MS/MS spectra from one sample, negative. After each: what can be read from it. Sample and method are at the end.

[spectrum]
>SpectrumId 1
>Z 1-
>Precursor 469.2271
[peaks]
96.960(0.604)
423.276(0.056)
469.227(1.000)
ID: Tentative composition C24H37O7S-. (p = 0.63). RT = 10.7 min Collision energy 30.
Assigned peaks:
- 96.960 = HO4S-
- 469.227 = C24H37O7S- precursor

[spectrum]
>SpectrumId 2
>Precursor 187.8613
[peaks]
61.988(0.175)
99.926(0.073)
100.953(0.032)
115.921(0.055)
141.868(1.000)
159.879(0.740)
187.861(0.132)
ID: Likely inorganic or metal-containing ion. (p = 0.80). RT = 10.8 min Collision energy 30.

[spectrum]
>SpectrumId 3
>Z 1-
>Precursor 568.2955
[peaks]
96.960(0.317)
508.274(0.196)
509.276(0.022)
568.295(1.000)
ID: Tentative composition C29H46NO8S-. (p = 0.81). RT = 10.5 min Collision energy 30.
Assigned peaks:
- 96.960 = HO4S-
- 508.274 = C27H42NO6S-
- 568.295 = C29H46NO8S- precursor

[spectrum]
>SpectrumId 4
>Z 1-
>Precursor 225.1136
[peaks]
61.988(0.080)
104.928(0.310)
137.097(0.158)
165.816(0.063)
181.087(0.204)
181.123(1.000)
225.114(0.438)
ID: Ion C12H17O4-, likely [M-H]- of C12H18O4; structure open. (p = 0.82). RT = 10.4 min Collision energy 30.
Structure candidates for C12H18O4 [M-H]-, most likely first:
- 3,7-dimethyldeca-2,7-dienedioic acid, CC(=CCC(=O)O)CCCC(C)=CC(=O)O, p=5%
- 2,9-dimethyldeca-2,8-dienedioic acid, CC(=CCCCCC=C(C)C(=O)O)C(=O)O, p=4%
- 1,7,7-trimethylbicyclo[2.2.1]heptane-2,2-dicarboxylic acid, CC1(C)C2CCC1(C)C(C(=O)O)(C(=O)O)C2, p=4%
- not listed, p=87%
Assigned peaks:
- 137.097 = C9H13O-
- 181.087 = C10H13O3-
- 181.123 = C11H17O2-
- 225.114 = C12H17O4- precursor

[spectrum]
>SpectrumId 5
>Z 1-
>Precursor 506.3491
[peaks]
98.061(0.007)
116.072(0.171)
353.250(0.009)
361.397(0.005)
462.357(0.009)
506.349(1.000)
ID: Ion C29H48NO6-, likely [M-H]- of C29H49NO6; structure open. Class: Steroids and steroid derivatives. (p = 0.88). RT = 10.4 min Collision energy 30.
Structure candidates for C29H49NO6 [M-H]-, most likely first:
- Val-CA, CC(C)C(NC(=O)CCC(C)C1CCC2C3C(O)CC4CC(O)CCC4(C)C3CC(O)C12C)C(=O)O, p=19%
- CC(CCC(=O)NCCCCC(=O)O)C1CCC2C3C(O)CC4CC(O)CCC4(C)C3CC(O)C12C (in silico), p=7%
- CC(CCC(=O)NCCCCC(=O)O)C1CCC2C3C(O)C(O)C4CC(O)CCC4(C)C3CCC12C (in silico), p=6%
- not listed, p=68%
Assigned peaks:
- 116.072 = C5H10NO2-
- 506.349 = C29H48NO6- precursor

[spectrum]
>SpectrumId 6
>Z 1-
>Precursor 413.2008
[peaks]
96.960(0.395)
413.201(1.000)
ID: Tentative composition C21H33O6S-. (p = 0.64). RT = 10.4 min Collision energy 30.
Structure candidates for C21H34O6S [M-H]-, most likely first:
- CC(=O)C1CCC2C3CCC4CC(O)(OS(=O)(=O)O)CCC4(C)C3CCC12C, p=27%
- CC(O)C1(O)CCC2C3CC=C4CC(OS(=O)(=O)O)CCC4(C)C3CCC21C, p=5%
- N-Palmitoyl Arginine, CC12CCC3C(CCC4CCCCC43C)C1CCC2=CC(O)(O)OS(=O)(=O)O, p=4%
- 5.alpha.-Pregnan-3.alpha.,17-diol-20-one 3-sulfate, CC(=O)C1(O)CCC2C3CCC4CC(OS(=O)(=O)O)CCC4(C)C3CCC21C, p=4%
- not listed, p=60%
Assigned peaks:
- 96.960 = HO4S-
- 413.201 = C21H33O6S- precursor

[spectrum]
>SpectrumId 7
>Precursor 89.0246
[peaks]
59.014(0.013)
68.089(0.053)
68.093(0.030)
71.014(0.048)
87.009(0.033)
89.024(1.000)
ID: Ion C3H5O3-, likely [M-H]- of C3H6O3; structure open. RT = 10.5 min Collision energy 30.

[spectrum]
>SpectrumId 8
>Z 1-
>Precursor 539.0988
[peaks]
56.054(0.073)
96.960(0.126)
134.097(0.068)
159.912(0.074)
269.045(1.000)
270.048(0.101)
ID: Tentative composition C30H19O10-. (p = 0.88). RT = 10.7 min Collision energy 30.
Assigned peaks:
- 269.045 = C15H9O5-

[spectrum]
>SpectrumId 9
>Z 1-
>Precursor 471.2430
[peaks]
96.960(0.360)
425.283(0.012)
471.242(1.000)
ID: [M-H]- of C24H40O7S; a weak lead is Ursodeoxycholic acid 3-sulfate, CC(CCC(=O)O)C1CCC2C3C(O)CC4CC(OS(=O)(=O)O)CCC4(C)C3CCC12C or something close to it. (p = 0.58). RT = 10.8 min Collision energy 30.
Structure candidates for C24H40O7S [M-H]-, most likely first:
- 3-Ketopetromyzonol sulfate, CC(CCCOS(=O)(=O)O)C1CCC2C3C(O)CC4CC(=O)CCC4(C)C3CC(O)C12C, p=11%
- CC(CCC(=O)O)C1CCC2C3CCC4CC(OS(=O)(=O)O)CCC4(C)C3CC(O)C12C, p=9%
- Ursodeoxycholic acid 3-sulfate, CC(CCC(=O)O)C1CCC2C3C(O)CC4CC(OS(=O)(=O)O)CCC4(C)C3CCC12C, p=9%
- deoxycholic acid 12-sulfate, CC(CCC(=O)O)C1CCC2C3CCC4CC(O)CCC4(C)C3CC(OS(=O)(=O)O)C12C, p=7%
- not listed, p=64%
Assigned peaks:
- 96.960 = HO4S-
- 471.242 = C24H39O7S- precursor

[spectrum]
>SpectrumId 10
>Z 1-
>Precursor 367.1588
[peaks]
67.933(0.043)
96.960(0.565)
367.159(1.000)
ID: [M-H]- of C19H28O5S; best candidate, uncertain: dehydroepiandrosterone sulfate, CC12CCC3C(CC=C4CC(OS(=O)(=O)O)CCC43C)C1CCC2=O. Class: Steroids and steroid derivatives. (p = 0.66). RT = 10.8 min Collision energy 30.
Structure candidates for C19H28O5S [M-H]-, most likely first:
- dehydroepiandrosterone sulfate, CC12CCC3C(CC=C4CC(OS(=O)(=O)O)CCC43C)C1CCC2=O, p=66%
- CC1CC2C(CC=C3CC(OS(=O)(=O)O)CCC32C)C2CCC(=O)C12, p=11%
- testosterone sulfate, CC12CCC(=O)C=C1CCC1C2CCC2(C)C(OS(=O)(=O)O)CCC12, p=5%
- not listed, p=18%
Assigned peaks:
- 96.960 = HO4S-
- 367.159 = C19H27O5S- precursor

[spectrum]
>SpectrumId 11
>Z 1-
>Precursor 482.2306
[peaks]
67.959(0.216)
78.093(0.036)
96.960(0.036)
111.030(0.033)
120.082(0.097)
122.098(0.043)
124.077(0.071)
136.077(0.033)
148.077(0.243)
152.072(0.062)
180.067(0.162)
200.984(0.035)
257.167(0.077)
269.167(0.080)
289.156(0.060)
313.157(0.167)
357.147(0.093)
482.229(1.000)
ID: Tentative composition C26H32N3O6-. (p = 0.58). RT = 10.7 min Collision energy 30.
Assigned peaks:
- 111.030 = C2H7O5-
- 120.082 = C8H10N-
- 122.098 = C8H12N-
- 124.077 = C7H10NO-
- 136.077 = C8H10NO-
- 148.077 = C9H10NO-
- 152.072 = C8H10NO2-
- 180.067 = C9H10NO3-
- 257.167 = C16H21N2O-
- 289.156 = C16H21N2O3-
- 313.157 = C18H21N2O3-
- 357.147 = C19H21N2O5-
- 482.229 = C26H32N3O6- precursor

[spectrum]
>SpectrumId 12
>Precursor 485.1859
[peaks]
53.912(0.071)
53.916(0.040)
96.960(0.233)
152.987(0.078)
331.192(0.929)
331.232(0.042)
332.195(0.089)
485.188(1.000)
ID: Tentative composition C23H33O9S-. (p = 0.57). RT = 10.7 min Collision energy 30.
Assigned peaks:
- 96.960 = HO4S-
- 152.987 = C3H5O5S-
- 331.192 = C20H27O4-
- 485.188 = C23H33O9S- precursor

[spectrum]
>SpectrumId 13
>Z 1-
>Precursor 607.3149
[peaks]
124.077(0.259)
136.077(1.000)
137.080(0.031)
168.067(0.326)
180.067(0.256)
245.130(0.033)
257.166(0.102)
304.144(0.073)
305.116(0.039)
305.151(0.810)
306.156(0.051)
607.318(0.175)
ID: Ion C33H43N4O7-, likely [M-H]- of C33H44N4O7; structure open. (p = 0.86). RT = 10.4 min Collision energy 30.
Assigned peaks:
- 124.077 = C7H10NO-
- 136.077 = C8H10NO-
- 168.067 = C8H10NO3-
- 180.067 = C9H10NO3-
- 257.166 = C16H21N2O-
- 305.151 = C16H21N2O4-
- 607.318 = C33H43N4O7- precursor

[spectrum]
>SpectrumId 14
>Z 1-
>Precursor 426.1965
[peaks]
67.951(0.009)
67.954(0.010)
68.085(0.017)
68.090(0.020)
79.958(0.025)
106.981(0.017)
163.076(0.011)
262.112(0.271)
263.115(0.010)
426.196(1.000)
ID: Tentative composition C21H32NO6S-. (p = 0.54). RT = 10.5 min Collision energy 30.
Assigned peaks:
- 106.981 = C2H3O3S-
- 163.076 = C10H11O2-
- 262.112 = C11H20NO4S-
- 426.196 = C21H32NO6S- precursor

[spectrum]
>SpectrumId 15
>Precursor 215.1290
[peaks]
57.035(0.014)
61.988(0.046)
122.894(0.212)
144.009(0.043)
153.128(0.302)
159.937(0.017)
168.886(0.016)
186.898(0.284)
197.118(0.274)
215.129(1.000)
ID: Tentative composition C11H19O4-. A better scan would help confirm this. RT = 10.7 min Collision energy 30.

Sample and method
Mass spectrometer: Thermo Scientific Q Exactive Plus
MassIVE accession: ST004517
